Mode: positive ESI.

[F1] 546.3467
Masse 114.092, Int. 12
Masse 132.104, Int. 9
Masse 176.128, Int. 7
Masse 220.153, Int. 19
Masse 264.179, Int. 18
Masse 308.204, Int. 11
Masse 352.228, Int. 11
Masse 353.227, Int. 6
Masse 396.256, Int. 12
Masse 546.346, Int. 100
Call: Ion C24H52NO12+, likely [M+H]+ of C24H51NO12; structure open. Confidence 0.72. It comes off at 3.6 min.
Peaks: 546.346 = C24H52NO12+ precursor; 396.256 = C18H38NO8+; 308.204 = C14H30NO6+; 264.179 = C12H26NO5+; 220.153 = C10H22NO4+; 176.128 = C8H18NO3+; 132.104 = C6H14NO2+; 114.092 = C6H12NO+
Ranked candidates for C24H51NO12 [M+H]+: 0.10 OCCOCCOCCOCCOCCOCCNCCOCCOCCOCCOCCOCCO; 0.08 OCCOCCOCCOCCNCCOCCOCCOCCOCCOCCOCCOCCO; 0.05 OCCOCCOCCOCCOCCNCCOCCOCCOCCOCCOCCOCCO; 0.77 not listed

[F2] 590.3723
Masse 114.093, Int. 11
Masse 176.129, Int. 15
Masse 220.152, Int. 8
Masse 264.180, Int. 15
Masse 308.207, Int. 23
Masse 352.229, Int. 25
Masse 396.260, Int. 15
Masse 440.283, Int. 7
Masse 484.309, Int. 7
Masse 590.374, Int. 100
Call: Ion formula probably C26H56NO13+. Confidence 0.53. It comes off at 3.7 min.
Peaks: 590.374 = C26H56NO13+ precursor; 484.309 = C22H46NO10+; 440.283 = C20H42NO9+; 396.260 = C18H38NO8+; 352.229 = C16H34NO7+; 308.207 = C14H30NO6+; 264.180 = C12H26NO5+; 176.129 = C8H18NO3+
Ranked candidates for C26H55NO13 [M+H]+: 0.06 OCCOCCOCCOCCOCCOCCNCCOCCOCCOCCOCCOCCOCCO; 0.05 NCCOCCOCCOCCOCCOCCOCCOCCOCCOCCOCCOCCOCCO; 0.89 not listed

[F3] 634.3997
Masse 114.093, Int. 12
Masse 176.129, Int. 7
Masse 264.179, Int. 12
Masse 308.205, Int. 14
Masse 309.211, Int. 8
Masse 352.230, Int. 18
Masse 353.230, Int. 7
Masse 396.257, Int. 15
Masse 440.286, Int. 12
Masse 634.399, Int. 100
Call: Ion formula probably C28H60NO14+. Confidence 0.59. It comes off at 3.8 min.
Peaks: 634.399 = C28H60NO14+ precursor; 440.286 = C20H42NO9+; 396.257 = C18H38NO8+; 352.230 = C16H34NO7+; 308.205 = C14H30NO6+; 264.179 = C12H26NO5+; 176.129 = C8H18NO3+
Ranked candidates for C28H59NO14 [M+H]+: 0.06 NCCOCCOCCOCCOCCOCCOCCOCCOCCOCCOCCOCCOCCOCCO; 0.06 OCCOCCOCCOCCOCCOCCOCCNCCOCCOCCOCCOCCOCCOCCO; 0.05 OCCOCCOCCOCCOCCOCCNCCOCCOCCOCCOCCOCCOCCOCCO; 0.83 not listed

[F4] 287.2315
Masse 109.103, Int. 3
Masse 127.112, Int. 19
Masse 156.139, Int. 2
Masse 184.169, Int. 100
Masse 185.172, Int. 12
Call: [M+H]+ of C15H30N2O3, probably carboxymethyl-dimethyl-[3-(octanoylamino)propyl]azanium, CCCCCCCC(=O)NCCC[N+](C)(C)CC(=O)[O-]. Confidence 0.82. It comes off at 4.6 min.
Peaks: 184.169 = C11H22NO+; 127.112 = C8H15O+
Ranked candidates for C15H30N2O3 [M+H]+: 0.82 carboxymethyl-dimethyl-[3-(octanoylamino)propyl]azanium, CCCCCCCC(=O)NCCC[N+](C)(C)CC(=O)[O-]; 0.18 not listed

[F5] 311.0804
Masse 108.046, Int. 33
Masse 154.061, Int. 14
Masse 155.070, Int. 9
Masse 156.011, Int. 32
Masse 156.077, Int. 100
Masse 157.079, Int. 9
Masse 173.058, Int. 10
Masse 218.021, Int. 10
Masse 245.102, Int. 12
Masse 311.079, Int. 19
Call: [M+H]+ of C12H14N4O4S, probably Sulfadimethoxine, COc1cc(NS(=O)(=O)c2ccc(N)cc2)nc(OC)n1. Class: Benzene and substituted derivatives. Confidence 0.78. It comes off at 4.9 min.
Peaks: 311.079 = C12H15N4O4S+ precursor; 245.102 = C12H13N4O2+; 156.077 = C6H10N3O2+; 156.011 = C6H6NO2S+; 155.070 = C8H11O3+; 154.061 = C6H8N3O2+
Ranked candidates for C12H14N4O4S [M+H]+: 0.78 Sulfadimethoxine, COc1cc(NS(=O)(=O)c2ccc(N)cc2)nc(OC)n1; 0.09 sulphamoprine, COc1cc(OC)nc(NS(=O)(=O)c2ccc(N)cc2)n1; 0.05 Sulfadoxine, COc1ncnc(NS(=O)(=O)c2ccc(N)cc2)c1OC; 0.08 not listed

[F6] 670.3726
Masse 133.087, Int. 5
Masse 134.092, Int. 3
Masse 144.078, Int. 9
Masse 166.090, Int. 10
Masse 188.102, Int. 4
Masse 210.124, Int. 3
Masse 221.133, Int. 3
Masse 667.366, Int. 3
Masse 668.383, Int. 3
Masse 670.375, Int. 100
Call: Formula candidates: C34H57NO10P+, score 0.08. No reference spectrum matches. It comes off at 5.0 min.

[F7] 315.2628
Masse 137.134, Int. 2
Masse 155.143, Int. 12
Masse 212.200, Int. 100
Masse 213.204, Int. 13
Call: Tentatively 2-[3-(decanoylamino)propyl-dimethylazaniumyl]acetate, CCCCCCCCCC(=O)NCCC[N+](C)(C)CC(=O)[O-] (C17H34N2O3, [M+H]+). Confidence 0.54. It comes off at 5.5 min.
Peaks: 212.200 = C13H26NO+; 155.143 = C10H19O+
Ranked candidates for C17H34N2O3 [M+H]+: 0.54 2-[3-(decanoylamino)propyl-dimethylazaniumyl]acetate, CCCCCCCCCC(=O)NCCC[N+](C)(C)CC(=O)[O-]; 0.46 not listed

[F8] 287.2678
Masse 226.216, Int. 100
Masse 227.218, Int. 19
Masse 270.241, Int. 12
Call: Ion C16H35N2O2+, likely [M+H]+ of C16H34N2O2; structure open. Confidence 0.99. It comes off at 6.1 min.
Peaks: 270.241 = C16H32NO2+; 226.216 = C14H28NO+
Ranked candidates for C16H34N2O2 [M+H]+: 0.47 N-[2-(2-hydroxyethylamino)ethyl]dodecanamide, CCCCCCCCCCCC(=O)NCCNCCO; 0.05 N-(2-aminoethyl)-N-(2-hydroxyethyl)dodecanamide, CCCCCCCCCCCC(=O)N(CCN)CCO; 0.48 not listed

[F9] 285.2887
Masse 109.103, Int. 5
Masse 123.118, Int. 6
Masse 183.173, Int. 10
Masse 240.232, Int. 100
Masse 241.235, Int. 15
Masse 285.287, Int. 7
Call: Ion C17H37N2O+, likely [M+H]+ of C17H36N2O; structure open. Confidence 0.92. It comes off at 6.4 min.
Peaks: 285.287 = C17H37N2O+ precursor; 240.232 = C15H30NO+; 183.173 = C12H23O+; 123.118 = C9H15+
Ranked candidates for C17H36N2O [M+H]+: 0.30 N-[3-(Dimethylamino)propyl]dodecanamide, CCCCCCCCCCCC(=O)NCCCN(C)C; 0.70 not listed

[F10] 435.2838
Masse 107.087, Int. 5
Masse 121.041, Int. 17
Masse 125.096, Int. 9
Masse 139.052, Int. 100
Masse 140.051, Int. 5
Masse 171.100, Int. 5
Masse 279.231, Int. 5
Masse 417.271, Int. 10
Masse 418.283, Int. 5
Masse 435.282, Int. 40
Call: Ion C24H39N2O5+, likely [M+H]+ of C24H38N2O5; structure open. Confidence 0.83. It comes off at 6.5 min.
Peaks: 435.282 = C24H39N2O5+ precursor; 417.271 = C24H37N2O4+; 279.231 = C18H31O2+; 171.100 = C9H15O3+; 139.052 = C6H7N2O2+; 125.096 = C8H13O+; 121.041 = C6H5N2O+; 107.087 = C8H11+
Ranked candidates for C24H38N2O5 [M+H]+: 0.11 O=C(O)CCCCCCCCCCCCCCCCC(=O)Nc1ncccc1C(=O)O (in silico); 0.89 not listed

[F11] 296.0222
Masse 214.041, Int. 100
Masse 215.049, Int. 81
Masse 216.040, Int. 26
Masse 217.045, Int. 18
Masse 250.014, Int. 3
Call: [M+H]+ of C14H11Cl2NO2, probably Diclofenac, O=C(O)Cc1ccccc1Nc1c(Cl)cccc1Cl. Class: Benzene and substituted derivatives. Confidence 0.89. It comes off at 7.0 min.
Peaks: 214.041 = C13H9ClN+
Ranked candidates for C14H11Cl2NO2 [M+H]+: 0.89 Diclofenac, O=C(O)Cc1ccccc1Nc1c(Cl)cccc1Cl; 0.05 2-[3-amino-2-(2,6-dichlorophenyl)phenyl]acetic acid, Nc1cccc(CC(=O)O)c1-c1c(Cl)cccc1Cl; 0.06 not listed

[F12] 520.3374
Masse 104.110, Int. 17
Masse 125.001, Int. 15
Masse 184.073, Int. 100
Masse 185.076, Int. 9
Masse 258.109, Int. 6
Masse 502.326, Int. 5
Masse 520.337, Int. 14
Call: Ion C26H51NO7P+, likely [M+H]+ of C26H50NO7P; structure open. Class: Glycerophospholipids. Confidence 0.98. It comes off at 7.6 min.
Peaks: 520.337 = C26H51NO7P+ precursor; 502.326 = C26H49NO6P+; 258.109 = C8H21NO6P+; 184.073 = C5H15NO4P+; 125.001 = C2H6O4P+

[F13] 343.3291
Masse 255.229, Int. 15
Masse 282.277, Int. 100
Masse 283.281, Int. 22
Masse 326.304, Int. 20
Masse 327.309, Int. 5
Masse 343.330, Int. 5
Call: Ion C20H43N2O2+, likely [M+H]+ of C20H42N2O2; structure open. Confidence 0.99. It comes off at 7.6 min.
Peaks: 343.330 = C20H43N2O2+ precursor; 326.304 = C20H40NO2+; 282.277 = C18H36NO+; 255.229 = C16H31O2+
Ranked candidates for C20H42N2O2 [M+H]+: 0.30 N-[2-(2-hydroxyethylamino)ethyl]hexadecanamide, CCCCCCCCCCCCCCCC(=O)NCCNCCO; 0.09 CCCCCCCCCCCCCCCC(=O)N(CCN)CCO (in silico); 0.61 not listed

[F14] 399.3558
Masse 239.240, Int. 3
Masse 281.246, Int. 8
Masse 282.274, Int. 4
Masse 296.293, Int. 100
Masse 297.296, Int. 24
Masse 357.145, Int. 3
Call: [M+H]+ of C23H46N2O3; probably pendecamaine, CCCCCCCCCCCCCCCC(=O)NCCC[N+](C)(C)CC(=O)[O-] or a near isomer. Class: Carboxylic acids and derivatives. Confidence 0.81. It comes off at 7.8 min.
Peaks: 296.293 = C19H38NO+; 281.246 = C18H33O2+
Ranked candidates for C23H46N2O3 [M+H]+: 0.81 pendecamaine, CCCCCCCCCCCCCCCC(=O)NCCC[N+](C)(C)CC(=O)[O-]; 0.19 not listed

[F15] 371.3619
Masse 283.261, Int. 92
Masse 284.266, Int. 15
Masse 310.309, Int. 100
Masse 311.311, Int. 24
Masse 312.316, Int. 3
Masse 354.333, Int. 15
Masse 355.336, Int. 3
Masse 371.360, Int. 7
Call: Ion C22H47N2O2+, likely [M+H]+ of C22H46N2O2; structure open. Confidence 0.98. It comes off at 8.3 min.
Peaks: 371.360 = C22H47N2O2+ precursor; 354.333 = C22H44NO2+; 310.309 = C20H40NO+; 283.261 = C18H35O2+
Ranked candidates for C22H46N2O2 [M+H]+: 0.30 N-[2-(2-hydroxyethylamino)ethyl]octadecanamide, CCCCCCCCCCCCCCCCCC(=O)NCCNCCO; 0.03 N-(2-aminoethyl)-N-(2-hydroxyethyl)octadecanamide, CCCCCCCCCCCCCCCCCC(=O)N(CCN)CCO; 0.67 not listed

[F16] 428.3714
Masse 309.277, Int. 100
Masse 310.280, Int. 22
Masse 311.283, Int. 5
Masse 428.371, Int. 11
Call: [M]+ of C25H50NO4; a weak lead is CCCCCCCCC=CCCCCCCCC(=O)OCC[N+](C)(CCO)CCO or something close to it. Confidence 0.59. It comes off at 8.4 min.
Peaks: 428.371 = C25H50NO4+ precursor; 309.277 = C20H37O2+
Ranked candidates for C25H50NO4 [M]+: 0.59 CCCCCCCCC=CCCCCCCCC(=O)OCC[N+](C)(CCO)CCO; 0.41 not listed

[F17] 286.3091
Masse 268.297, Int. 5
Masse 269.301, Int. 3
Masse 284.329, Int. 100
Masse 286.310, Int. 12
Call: Ion formula C18H40NO+; adduct and structure open. A better scan would help confirm this. Much of the strong signal is not assigned to this ion. It comes off at 8.4 min.

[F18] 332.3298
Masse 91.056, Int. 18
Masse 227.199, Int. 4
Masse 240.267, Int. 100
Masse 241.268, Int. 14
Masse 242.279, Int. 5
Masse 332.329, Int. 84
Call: [M]+ of C23H42N; a weak lead is dodecyl-[(4-ethylphenyl)methyl]-dimethylazanium, CCCCCCCCCCCC[N+](C)(C)Cc1ccc(CC)cc1 or something close to it. A better scan would help confirm this. Confidence 0.54. It comes off at 8.4 min.
Peaks: 332.329 = C23H42N+ precursor; 240.267 = C16H34N+
Ranked candidates for C23H42N [M]+: 0.54 dodecyl-[(4-ethylphenyl)methyl]-dimethylazanium, CCCCCCCCCCCC[N+](C)(C)Cc1ccc(CC)cc1; 0.46 not listed

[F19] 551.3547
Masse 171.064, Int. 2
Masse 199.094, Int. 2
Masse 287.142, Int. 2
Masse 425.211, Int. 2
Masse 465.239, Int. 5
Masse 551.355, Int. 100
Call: Ion C29H52NaO8+, likely [M+Na]+ of C29H52O8; structure open. Confidence 0.98. It comes off at 8.5 min.
Peaks: 551.355 = C29H52NaO8+ precursor; 425.211 = C20H34NaO8+; 199.094 = C8H16NaO4+
Ranked candidates for C29H52O8 [M+Na]+: 0.48 CCCCCCC(C)(C)c1ccc(OCCOCCOCCOCCOCCOCCOCCO)cc1; 0.03 CCC(C)(C)CC(C)(C)c1ccc(OCCOCCOCCOCCOCCOCCOCCO)cc1 (in silico); 0.49 not listed

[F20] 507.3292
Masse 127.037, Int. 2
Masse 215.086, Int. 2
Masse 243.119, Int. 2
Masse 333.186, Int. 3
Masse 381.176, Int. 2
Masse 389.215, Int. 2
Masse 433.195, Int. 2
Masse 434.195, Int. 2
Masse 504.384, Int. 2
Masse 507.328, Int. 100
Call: Ion formula probably C29H47O7+. A better scan would help confirm this. It comes off at 8.5 min.

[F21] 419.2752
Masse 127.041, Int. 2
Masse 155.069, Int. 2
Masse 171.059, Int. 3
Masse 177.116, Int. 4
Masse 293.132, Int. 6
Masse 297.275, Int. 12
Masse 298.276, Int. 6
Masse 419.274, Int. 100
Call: Ion formula probably C23H40NaO5+. This ion alone may not settle the call. It comes off at 8.6 min.

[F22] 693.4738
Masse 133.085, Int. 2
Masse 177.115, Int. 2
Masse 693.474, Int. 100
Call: Ion C34H70NaO12+, likely [M+Na]+ of C34H70O12; structure open. Class: Organooxygen compounds. This ion alone may not settle the call. Confidence 0.82. It comes off at 8.7 min.

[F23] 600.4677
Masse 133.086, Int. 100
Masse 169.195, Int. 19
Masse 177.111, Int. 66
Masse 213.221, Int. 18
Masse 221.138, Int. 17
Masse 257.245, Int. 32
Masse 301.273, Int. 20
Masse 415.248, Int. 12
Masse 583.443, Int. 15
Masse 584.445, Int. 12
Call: [M+NH4]+ of C30H62O10; a weak lead is Polidocanol, CCCCCCCCCCCCOCCOCCOCCOCCOCCOCCOCCOCCOCCO or something close to it. Class: Organooxygen compounds. Confidence 0.58. It comes off at 8.7 min.
Peaks: 583.443 = C30H63O10+; 301.273 = C18H37O3+; 257.245 = C16H33O2+; 221.138 = C10H21O5+; 213.221 = C14H29O+; 169.195 = C12H25+
Ranked candidates for C30H62O10 [M+NH4]+: 0.58 Polidocanol, CCCCCCCCCCCCOCCOCCOCCOCCOCCOCCOCCOCCOCCO; 0.42 not listed

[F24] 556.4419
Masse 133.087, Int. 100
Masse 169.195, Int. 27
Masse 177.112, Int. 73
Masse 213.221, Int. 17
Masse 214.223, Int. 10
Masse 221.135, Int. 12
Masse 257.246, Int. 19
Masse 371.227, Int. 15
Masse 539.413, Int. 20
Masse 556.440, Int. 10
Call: [M+NH4]+ of C28H58O9; a weak lead is Octaethylene glycol monododecyl ether, CCCCCCCCCCCCOCCOCCOCCOCCOCCOCCOCCOCCO or something close to it. Confidence 0.59. It comes off at 8.7 min.
Peaks: 556.440 = C28H62NO9+ precursor; 539.413 = C28H59O9+; 371.227 = C16H35O9+; 257.246 = C16H33O2+; 221.135 = C17H17+; 213.221 = C14H29O+; 169.195 = C12H25+
Ranked candidates for C28H58O9 [M+NH4]+: 0.59 Octaethylene glycol monododecyl ether, CCCCCCCCCCCCOCCOCCOCCOCCOCCOCCOCCOCCO; 0.41 not listed

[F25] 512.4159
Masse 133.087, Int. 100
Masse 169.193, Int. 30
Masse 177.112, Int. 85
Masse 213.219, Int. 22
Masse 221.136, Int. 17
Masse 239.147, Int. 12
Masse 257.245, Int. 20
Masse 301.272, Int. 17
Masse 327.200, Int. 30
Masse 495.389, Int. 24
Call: [M+NH4]+ of C26H54O8; a weak lead is Dodecylheptaglycol, CCCCCCCCCCCCOCCOCCOCCOCCOCCOCCOCCO or something close to it. Class: Organooxygen compounds. Confidence 0.63. It comes off at 8.7 min.
Peaks: 495.389 = C26H55O8+; 327.200 = C14H31O8+; 257.245 = C16H33O2+; 239.147 = C10H23O6+; 221.136 = C10H21O5+; 213.219 = C14H29O+; 169.193 = C12H25+
Ranked candidates for C26H54O8 [M+NH4]+: 0.63 Dodecylheptaglycol, CCCCCCCCCCCCOCCOCCOCCOCCOCCOCCOCCO; 0.37 not listed

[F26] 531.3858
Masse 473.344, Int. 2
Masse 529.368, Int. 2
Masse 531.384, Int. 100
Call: Ion formula probably C27H56NaO8+. This ion alone may not settle the call. Confidence 0.70. It comes off at 8.8 min.

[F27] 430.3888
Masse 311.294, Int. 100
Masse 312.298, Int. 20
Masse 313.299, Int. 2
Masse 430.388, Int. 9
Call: [M]+ of C25H52NO4; a weak lead is bis(2-hydroxyethyl)-methyl-(2-octadecanoyloxyethyl)azanium, CCCCCCCCCCCCCCCCCC(=O)OCC[N+](C)(CCO)CCO or something close to it. Confidence 0.62. It comes off at 8.9 min.
Peaks: 430.388 = C25H52NO4+ precursor; 311.294 = C20H39O2+
Ranked candidates: 0.62 bis(2-hydroxyethyl)-methyl-(2-octadecanoyloxyethyl)azanium, CCCCCCCCCCCCCCCCCC(=O)OCC[N+](C)(CCO)CCO as [M]+; 0.04 2-(2-prop-2-enoxyethoxy)ethyl octadecanoate, C=CCOCCOCCOC(=O)CCCCCCCCCCCCCCCCC as [M+NH4]+; 0.03 2-[2-[2-(methylamino)ethoxy]ethoxy]ethyl octadecanoate, CCCCCCCCCCCCCCCCCC(=O)OCCOCCOCCNC as [M+H]+; 0.31 not listed

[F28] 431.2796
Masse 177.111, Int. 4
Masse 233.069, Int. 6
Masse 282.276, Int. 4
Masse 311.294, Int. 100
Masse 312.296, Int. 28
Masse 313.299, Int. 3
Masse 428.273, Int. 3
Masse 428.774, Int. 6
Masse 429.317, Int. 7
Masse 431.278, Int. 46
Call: Ion formula probably C26H39O5+. A better scan would help confirm this. It comes off at 9.0 min.

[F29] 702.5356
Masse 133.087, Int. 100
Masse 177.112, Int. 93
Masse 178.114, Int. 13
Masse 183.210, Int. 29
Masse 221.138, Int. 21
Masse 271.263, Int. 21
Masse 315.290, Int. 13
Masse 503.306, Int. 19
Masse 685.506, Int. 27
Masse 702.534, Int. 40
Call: Ion C35H76NO12+, likely [M+NH4]+ of C35H72O12; structure open. Class: Organooxygen compounds. Confidence 0.80. It comes off at 9.1 min.
Peaks: 702.534 = C35H76NO12+ precursor; 685.506 = C35H73O12+; 503.306 = C22H47O12+; 315.290 = C19H39O3+; 271.263 = C17H35O2+; 221.138 = C10H21O5+; 183.210 = C13H27+
Ranked candidates for C35H72O12 [M+NH4]+: 0.32 CCCCCCCCCCCCCOCCOCCOCCOCCOCCOCCOCCOCCOCCOCCOCCO; 0.04 CC(C)CCCCCCCCCCOCCOCCOCCOCCOCCOCCOCCOCCOCCOCCOCCO; 0.64 not listed

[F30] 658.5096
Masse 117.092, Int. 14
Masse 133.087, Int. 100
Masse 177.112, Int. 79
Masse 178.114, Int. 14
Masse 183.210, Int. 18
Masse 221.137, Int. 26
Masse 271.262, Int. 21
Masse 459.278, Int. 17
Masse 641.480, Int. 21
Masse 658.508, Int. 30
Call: [M+NH4]+ of C33H68O11; a weak lead is C13-Alcohol-10-ethoxylate, CCCCCCCCCCCCCOCCOCCOCCOCCOCCOCCOCCOCCOCCOCCO or something close to it. Class: Organooxygen compounds. Confidence 0.52. It comes off at 9.1 min.
Peaks: 658.508 = C33H72NO11+ precursor; 641.480 = C33H69O11+; 459.278 = C20H43O11+; 271.262 = C17H35O2+; 221.137 = C10H21O5+; 183.210 = C13H27+; 117.092 = C6H13O2+
Ranked candidates for C33H68O11 [M+NH4]+: 0.41 C13-Alcohol-10-ethoxylate, CCCCCCCCCCCCCOCCOCCOCCOCCOCCOCCOCCOCCOCCOCCO; 0.04 CC(C)CCCCCCCCCCOCCOCCOCCOCCOCCOCCOCCOCCOCCOCCO; 0.55 not listed

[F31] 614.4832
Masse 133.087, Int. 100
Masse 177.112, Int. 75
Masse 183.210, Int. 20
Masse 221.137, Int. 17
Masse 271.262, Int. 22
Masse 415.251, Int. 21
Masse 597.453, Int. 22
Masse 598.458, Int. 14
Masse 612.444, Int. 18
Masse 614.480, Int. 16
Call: Ion formula probably C31H68NO10+. A better scan would help confirm this. Confidence 0.69. It comes off at 9.1 min.
Peaks: 614.480 = C31H68NO10+ precursor; 598.458 = C30H64NO10+; 597.453 = C31H65O10+; 415.251 = C18H39O10+; 271.262 = C17H35O2+; 221.137 = C10H21O5+; 183.210 = C13H27+
Ranked candidates for C31H64O10 [M+NH4]+: 0.18 CCCCCCCCCCCCCOCCOCCOCCOCCOCCOCCOCCOCCOCCO; 0.03 CC(C)CCCCCCCCCCOCCOCCOCCOCCOCCOCCOCCOCCOCCO; 0.79 not listed

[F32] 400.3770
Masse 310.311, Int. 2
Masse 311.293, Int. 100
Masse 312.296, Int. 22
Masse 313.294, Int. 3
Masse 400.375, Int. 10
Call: [M]+ of C24H50NO3; a weak lead is 2-hydroxyethyl-dimethyl-(2-octadecanoyloxyethyl)azanium, CCCCCCCCCCCCCCCCCC(=O)OCC[N+](C)(C)CCO or something close to it. Confidence 0.59. It comes off at 9.1 min.
Peaks: 400.375 = C24H50NO3+ precursor; 311.293 = C20H39O2+
Ranked candidates for C24H50NO3 [M]+: 0.59 2-hydroxyethyl-dimethyl-(2-octadecanoyloxyethyl)azanium, CCCCCCCCCCCCCCCCCC(=O)OCC[N+](C)(C)CCO; 0.41 not listed

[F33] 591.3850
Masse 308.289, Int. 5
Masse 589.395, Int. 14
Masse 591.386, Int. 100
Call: Ion formula C29H60KO9+; adduct and structure open. This ion alone may not settle the call. It comes off at 9.2 min.

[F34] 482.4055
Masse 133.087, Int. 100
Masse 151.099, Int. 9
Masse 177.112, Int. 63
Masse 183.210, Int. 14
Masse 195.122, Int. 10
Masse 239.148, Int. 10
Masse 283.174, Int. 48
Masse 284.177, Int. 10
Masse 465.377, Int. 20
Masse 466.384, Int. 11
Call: Ion C25H56NO7+, likely [M+NH4]+ of C25H52O7; structure open. Confidence 0.87. It comes off at 9.2 min.
Peaks: 465.377 = C25H53O7+; 283.174 = C12H27O7+; 239.148 = C10H23O6+; 195.122 = C8H19O5+; 183.210 = C13H27+
Ranked candidates for C25H52O7 [M+NH4]+: 0.24 CCCCCCCCCCCCCOCCOCCOCCOCCOCCOCCO; 0.08 CCCCCCCCCCCC(C)OCCOCCOCCOCCOCCOCCO (in silico); 0.68 not listed

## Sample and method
Study organism: Homo sapiens
Mass spectrometer: maXis
Material: child mattress dust
Health: no asthma
Title: Mattress Dust
Tags: asthma
Repository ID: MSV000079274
